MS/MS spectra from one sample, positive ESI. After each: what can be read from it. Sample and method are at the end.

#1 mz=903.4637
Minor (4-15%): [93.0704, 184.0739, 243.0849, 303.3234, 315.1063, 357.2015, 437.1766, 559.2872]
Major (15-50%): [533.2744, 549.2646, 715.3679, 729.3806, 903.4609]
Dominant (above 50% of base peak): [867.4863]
Low-mass fragments fit 93.0704 C7H9+. RT 10.2 min.

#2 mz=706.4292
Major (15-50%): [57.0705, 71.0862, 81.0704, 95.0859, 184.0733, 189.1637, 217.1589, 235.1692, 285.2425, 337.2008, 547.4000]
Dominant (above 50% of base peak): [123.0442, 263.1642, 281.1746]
Low-mass fragments fit 123.0442 C7H7O2+, 95.0859 C7H11+, 81.0704 C6H9+, 71.0862 C5H11+, 57.0705 C4H9+. RT 10.2 min.

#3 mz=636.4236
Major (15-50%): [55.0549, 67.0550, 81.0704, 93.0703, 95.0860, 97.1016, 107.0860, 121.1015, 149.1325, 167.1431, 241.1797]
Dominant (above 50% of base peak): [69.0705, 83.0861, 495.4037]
Low-mass fragments fit 121.1015 C9H13+, 107.0860 C8H11+, 97.1016 C7H13+, 95.0860 C7H11+, 93.0703 C7H9+, 83.0861 C6H11+, 81.0704 C6H9+, 69.0705 C5H9+. RT 10.2 min.

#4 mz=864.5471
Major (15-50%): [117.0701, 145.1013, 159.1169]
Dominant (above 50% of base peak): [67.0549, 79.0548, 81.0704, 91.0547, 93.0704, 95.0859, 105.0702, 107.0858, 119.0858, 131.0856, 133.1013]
Low-mass fragments fit 145.1013 C11H13+, 133.1013 C10H13+, 131.0856 C10H11+, 119.0858 C9H11+, 117.0701 C9H9+, 107.0858 C8H11+, 105.0702 C8H9+, 95.0859 C7H11+, 93.0704 C7H9+, 91.0547 C7H7+, 81.0704 C6H9+, 79.0548 C6H7+, 67.0549 C5H7+. RT 10.3 min.

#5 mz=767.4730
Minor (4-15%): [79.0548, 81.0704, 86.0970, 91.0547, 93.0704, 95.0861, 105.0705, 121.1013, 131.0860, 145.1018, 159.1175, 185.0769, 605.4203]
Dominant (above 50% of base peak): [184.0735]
Low-mass fragments fit 159.1175 C12H15+, 145.1018 C11H13+, 131.0860 C10H11+, 121.1013 C9H13+, 105.0705 C8H9+, 95.0861 C7H11+, 93.0704 C7H9+, 91.0547 C7H7+, 86.0970 C5H12N+, 81.0704 C6H9+, 79.0548 C6H7+. RT 10.3 min.

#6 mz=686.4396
Major (15-50%): [55.0550 [C4H7+], 107.0859 [C8H11+], 119.0859 [C9H11+]]
Dominant (above 50% of base peak): [67.0549 [C5H7+], 69.0705 [C5H9+], 81.0705 [C6H9+], 83.0862 [C6H11+], 91.0548 [C7H7+], 93.0704 [C7H9+], 95.0860 [C7H11+], 105.0703 [C8H9+], 149.1326 [C11H17+], 259.1905 [C14H27O4+], 545.4205 [C34H57O5+ (loss of C2H8NO4P)]]
Best ion formula, uncertain: C36H65NO9P+. RT 10.3 min.

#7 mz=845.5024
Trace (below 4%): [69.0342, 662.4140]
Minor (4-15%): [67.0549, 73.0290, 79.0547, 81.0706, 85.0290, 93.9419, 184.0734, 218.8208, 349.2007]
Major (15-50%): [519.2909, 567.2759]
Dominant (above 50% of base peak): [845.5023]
Low-mass fragments fit 85.0290 C4H5O2+, 81.0706 C6H9+, 79.0547 C6H7+, 73.0290 C3H5O2+, 69.0342 C4H5O+, 67.0549 C5H7+. RT 10.3 min.

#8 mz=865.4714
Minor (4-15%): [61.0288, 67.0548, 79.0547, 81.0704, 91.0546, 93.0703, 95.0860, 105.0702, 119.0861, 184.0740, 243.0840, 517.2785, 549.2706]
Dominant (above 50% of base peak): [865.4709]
Low-mass fragments fit 119.0861 C9H11+, 105.0702 C8H9+, 95.0860 C7H11+, 93.0703 C7H9+, 91.0546 C7H7+, 81.0704 C6H9+, 79.0547 C6H7+, 67.0548 C5H7+, 61.0288 C2H5O2+. RT 10.3 min.

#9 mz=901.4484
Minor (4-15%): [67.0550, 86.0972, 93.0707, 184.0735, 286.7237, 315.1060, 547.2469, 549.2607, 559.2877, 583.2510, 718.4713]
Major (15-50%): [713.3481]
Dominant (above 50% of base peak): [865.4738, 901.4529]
Neutral losses: HCl to 865.4738. Low-mass fragments fit 86.0972 C5H12N+. RT 10.3 min.

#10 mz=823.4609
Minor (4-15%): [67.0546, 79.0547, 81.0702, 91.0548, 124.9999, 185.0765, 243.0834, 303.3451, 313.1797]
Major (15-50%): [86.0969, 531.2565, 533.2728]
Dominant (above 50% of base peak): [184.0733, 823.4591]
Low-mass fragments fit 91.0548 C7H7+, 86.0969 C5H12N+, 81.0702 C6H9+, 79.0547 C6H7+, 67.0546 C5H7+. RT 10.3 min.

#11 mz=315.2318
Major (15-50%): [81.0704 [C6H9+], 95.0860 [C7H11+], 105.0702 [C8H9+], 147.1169 [C11H15+ (loss of C10H16O2)]]
Dominant (above 50% of base peak): [91.0547 [C7H7+], 93.0703 [C7H9+], 117.0702 [C9H9+ (loss of C12H22O2)], 119.0858 [C9H11+ (loss of C12H20O2)], 131.0856 [C10H11+ (loss of C11H20O2)], 133.1012 [C10H13+ (loss of C11H18O2)], 145.1012 [C11H13+ (loss of C10H18O2)], 159.1168 [C12H15+ (loss of C9H16O2)], 173.1326 [C13H17+ (loss of C8H14O2)], 315.2318 [C21H31O2+ precursor]]
Tentatively the lipid FA 20:5;O methyl ester (C21H32O3, [M+H-H2O]+). Estimated probability 0.68. RT 10.4 min.

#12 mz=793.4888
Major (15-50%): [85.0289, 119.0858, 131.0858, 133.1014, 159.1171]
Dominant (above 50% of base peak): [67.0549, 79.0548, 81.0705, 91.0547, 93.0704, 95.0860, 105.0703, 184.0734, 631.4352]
Low-mass fragments fit 159.1171 C12H15+, 133.1014 C10H13+, 131.0858 C10H11+, 119.0858 C9H11+, 105.0703 C8H9+, 95.0860 C7H11+, 93.0704 C7H9+, 91.0547 C7H7+, 85.0289 C4H5O2+, 81.0705 C6H9+, 79.0548 C6H7+, 67.0549 C5H7+. RT 10.4 min.

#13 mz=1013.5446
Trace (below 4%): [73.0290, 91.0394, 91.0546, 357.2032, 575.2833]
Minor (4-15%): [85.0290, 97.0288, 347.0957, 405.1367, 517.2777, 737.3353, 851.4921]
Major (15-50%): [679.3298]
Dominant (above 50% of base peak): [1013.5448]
Low-mass fragments fit 97.0288 C5H5O2+, 91.0546 C7H7+, 91.0394 C3H7O3+, 85.0290 C4H5O2+, 73.0290 C3H5O2+. RT 10.4 min.

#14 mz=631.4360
Major (15-50%): [107.0859 [C8H11+], 119.0858 [C9H11+]]
Dominant (above 50% of base peak): [67.0549 [C5H7+], 79.0548 [C6H7+], 81.0705 [C6H9+], 91.0547 [C7H7+], 93.0704 [C7H9+], 95.0860 [C7H11+], 105.0703 [C8H9+], 131.0857 [C10H11+], 133.1013 [C10H13+], 145.1013 [C11H13+], 159.1169 [C12H15+], 631.4360 [C41H59O5+ precursor]]
Best ion formula, uncertain: C41H59O5+. Estimated probability 0.55. RT 10.4 min.

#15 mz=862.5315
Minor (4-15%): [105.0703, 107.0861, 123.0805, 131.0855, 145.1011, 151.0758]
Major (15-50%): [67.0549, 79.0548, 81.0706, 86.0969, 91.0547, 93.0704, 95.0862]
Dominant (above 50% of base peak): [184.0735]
Low-mass fragments fit 151.0758 C9H11O2+, 131.0855 C10H11+, 123.0805 C8H11O+, 107.0861 C8H11+, 105.0703 C8H9+, 95.0862 C7H11+, 93.0704 C7H9+, 91.0547 C7H7+, 86.0969 C5H12N+, 81.0706 C6H9+, 79.0548 C6H7+, 67.0549 C5H7+. RT 10.4 min.

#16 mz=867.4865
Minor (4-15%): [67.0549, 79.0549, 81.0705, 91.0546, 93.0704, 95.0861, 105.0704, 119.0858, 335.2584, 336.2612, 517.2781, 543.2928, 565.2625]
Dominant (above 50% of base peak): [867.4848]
Low-mass fragments fit 119.0858 C9H11+, 105.0704 C8H9+, 95.0861 C7H11+, 93.0704 C7H9+, 91.0546 C7H7+, 81.0705 C6H9+, 79.0549 C6H7+, 67.0549 C5H7+. RT 10.4 min.

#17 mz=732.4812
Minor (4-15%): [57.0705 [C4H9+], 71.0860 [C5H11+], 81.0704 [C6H9+], 95.0861 [C7H11+], 125.0001 [C2H6O4P+], 133.1014 [C10H13+], 137.0960 [C9H13O+], 591.4633 [C36H63O6+ (loss of C2H8NO4P)]]
Major (15-50%): [86.0970 [C5H12N+], 261.2214 [C18H29O+], 307.2268, 573.4517 [C36H61O5+ (loss of C2H10NO5P)]]
Dominant (above 50% of base peak): [184.0735 [C5H15NO4P+], 289.2163 [C19H29O2+]]
Best ion formula, uncertain: C38H71NO10P+. Estimated probability 0.64. RT 10.4 min.

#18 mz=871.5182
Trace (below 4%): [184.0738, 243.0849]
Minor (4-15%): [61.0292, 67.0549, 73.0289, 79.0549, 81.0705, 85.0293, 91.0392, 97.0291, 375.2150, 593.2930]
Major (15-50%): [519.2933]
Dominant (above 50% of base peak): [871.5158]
Low-mass fragments fit 97.0291 C5H5O2+, 91.0392 C3H7O3+, 81.0705 C6H9+, 79.0549 C6H7+, 73.0289 C3H5O2+, 67.0549 C5H7+. RT 10.4 min.

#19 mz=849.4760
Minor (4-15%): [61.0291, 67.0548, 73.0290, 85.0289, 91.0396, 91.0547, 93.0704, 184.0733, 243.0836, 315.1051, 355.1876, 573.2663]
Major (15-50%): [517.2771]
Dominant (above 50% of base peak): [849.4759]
Low-mass fragments fit 93.0704 C7H9+, 91.0547 C7H7+, 91.0396 C3H7O3+, 85.0289 C4H5O2+, 73.0290 C3H5O2+, 67.0548 C5H7+, 61.0291 C2H5O2+. RT 10.6 min.

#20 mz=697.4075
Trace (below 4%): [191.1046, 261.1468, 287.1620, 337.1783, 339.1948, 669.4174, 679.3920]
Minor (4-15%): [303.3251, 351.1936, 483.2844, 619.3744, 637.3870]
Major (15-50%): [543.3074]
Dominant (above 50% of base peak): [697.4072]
No confident match or formula. RT 10.6 min.

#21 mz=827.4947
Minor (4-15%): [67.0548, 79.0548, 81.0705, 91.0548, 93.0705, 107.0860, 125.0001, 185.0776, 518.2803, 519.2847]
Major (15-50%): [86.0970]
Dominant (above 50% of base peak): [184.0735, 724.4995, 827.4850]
Low-mass fragments fit 107.0860 C8H11+, 93.0705 C7H9+, 91.0548 C7H7+, 86.0970 C5H12N+, 81.0705 C6H9+, 79.0548 C6H7+, 67.0548 C5H7+. RT 10.6 min.

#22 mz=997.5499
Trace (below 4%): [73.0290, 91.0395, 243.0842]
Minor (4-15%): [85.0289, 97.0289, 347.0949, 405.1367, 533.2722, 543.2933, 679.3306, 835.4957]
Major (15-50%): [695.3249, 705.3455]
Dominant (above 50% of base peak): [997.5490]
Low-mass fragments fit 97.0289 C5H5O2+, 91.0395 C3H7O3+, 85.0289 C4H5O2+, 73.0290 C3H5O2+. RT 10.6 min.

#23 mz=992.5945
Dominant (above 50% of base peak): [79.0549 [C6H7+], 81.0705 [C6H9+], 91.0548 [C7H7+], 93.0704 [C7H9+], 95.0861 [C7H11+], 105.0703 [C8H9+], 117.0702 [C9H9+], 119.0858 [C9H11+], 131.0857 [C10H11+], 133.1013 [C10H13+], 145.1014 [C11H13+], 159.1170 [C12H15+], 173.1328 [C13H17+], 239.1794 [C18H23+]]
Best ion formula, uncertain: C53H86NO16+. Estimated probability 0.58. RT 10.6 min.

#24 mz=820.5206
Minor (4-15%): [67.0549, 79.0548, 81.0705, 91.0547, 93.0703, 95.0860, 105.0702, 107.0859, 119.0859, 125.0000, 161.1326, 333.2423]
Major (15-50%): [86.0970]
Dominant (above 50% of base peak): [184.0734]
Low-mass fragments fit 119.0859 C9H11+, 107.0859 C8H11+, 105.0702 C8H9+, 95.0860 C7H11+, 93.0703 C7H9+, 91.0547 C7H7+, 86.0970 C5H12N+, 81.0705 C6H9+, 79.0548 C6H7+, 67.0549 C5H7+. RT 10.6 min.

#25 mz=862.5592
Minor (4-15%): [67.0549 [C5H7+], 79.0549 [C6H7+], 91.0548 [C7H7+], 93.0704 [C7H9+], 95.0861 [C7H11+], 125.0001 [C2H6O4P+], 146.9820, 517.2787, 621.4842, 674.3601]
Major (15-50%): [86.0970 [C5H12N+], 518.2802 [C29H43O6P+•]]
Dominant (above 50% of base peak): [184.0735 [C5H15NO4P+], 826.4798]
Best ion formula, uncertain: C48H81NO10P+. Estimated probability 0.64. RT 10.6 min.

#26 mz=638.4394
Major (15-50%): [57.0706 [C4H9+], 67.0549 [C5H7+], 69.0705 [C5H9+], 71.0862 [C5H11+], 81.0705 [C6H9+], 85.1018 [C6H13+], 95.0861 [C7H11+], 97.1017 [C7H13+], 109.1016 [C8H13+], 149.1326 [C11H17+], 167.1431 [C11H19O+], 241.1799 [C14H25O3+]]
Dominant (above 50% of base peak): [83.0861 [C6H11+], 497.4200]
Composition C32H65NO9P+; not identified further. Likely class: Glycerophospholipids. Estimated probability 0.99. RT 10.6 min.

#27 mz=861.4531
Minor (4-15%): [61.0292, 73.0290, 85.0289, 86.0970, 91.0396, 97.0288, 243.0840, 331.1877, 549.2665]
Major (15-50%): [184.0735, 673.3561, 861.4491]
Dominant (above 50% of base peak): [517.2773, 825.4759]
Low-mass fragments fit 97.0288 C5H5O2+, 91.0396 C3H7O3+, 86.0970 C5H12N+, 85.0289 C4H5O2+, 73.0290 C3H5O2+. RT 10.6 min.

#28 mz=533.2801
Trace (below 4%): [57.0706 [C4H9+], 74.0969 [C4H12N+], 74.9678, 81.0697 [C6H9+], 84.0238, 110.8861, 147.0672, 419.1527, 447.1709 [C29H23N2O3+ (loss of C6H14)], 477.2185 [C31H29N2O3+ (loss of C4H8)], 530.7372]
Minor (4-15%): [433.1553 [C28H21N2O3+ (loss of C7H16)]]
Dominant (above 50% of base peak): [533.2805 [C35H37N2O3+ precursor]]
Ion C35H37N2O3+, likely [M+H]+ of C35H36N2O3; structure open. Estimated probability 0.91. RT 10.6 min.
Structure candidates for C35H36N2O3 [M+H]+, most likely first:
2-Anilino-3-methyl-6-(dibutylamino)fluoran, CCCCN(CCCC)c1ccc2c(c1)Oc1cc(C)c(Nc3ccccc3)cc1C21OC(=O)c2ccccc21 0.30
CCCCN(CCCC)c1ccc2c(c1)Oc1cc(Nc3ccccc3)c(C)cc1C21OC(=O)c2ccccc21 0.05
CCCCN(CCCC)c1ccc2c(c1)C1(OC(=O)c3ccccc31)c1cc(Nc3ccccc3)c(C)cc1O2 0.03
not listed 0.62

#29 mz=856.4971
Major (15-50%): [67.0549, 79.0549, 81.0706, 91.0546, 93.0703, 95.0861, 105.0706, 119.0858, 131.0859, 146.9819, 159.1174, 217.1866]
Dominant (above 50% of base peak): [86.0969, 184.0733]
Low-mass fragments fit 159.1174 C12H15+, 131.0859 C10H11+, 119.0858 C9H11+, 105.0706 C8H9+, 95.0861 C7H11+, 93.0703 C7H9+, 91.0546 C7H7+, 86.0969 C5H12N+, 81.0706 C6H9+, 79.0549 C6H7+, 67.0549 C5H7+. RT 10.7 min.

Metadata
Source: Desmarestia viridis
Acquired on: Q Exactive HF
Study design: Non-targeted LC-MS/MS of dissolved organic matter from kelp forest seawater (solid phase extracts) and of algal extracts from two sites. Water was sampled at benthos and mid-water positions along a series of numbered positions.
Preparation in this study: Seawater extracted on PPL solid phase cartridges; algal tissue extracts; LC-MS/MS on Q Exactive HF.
Material: algal tissue extract
Setting: kelp forest site 2
Dataset: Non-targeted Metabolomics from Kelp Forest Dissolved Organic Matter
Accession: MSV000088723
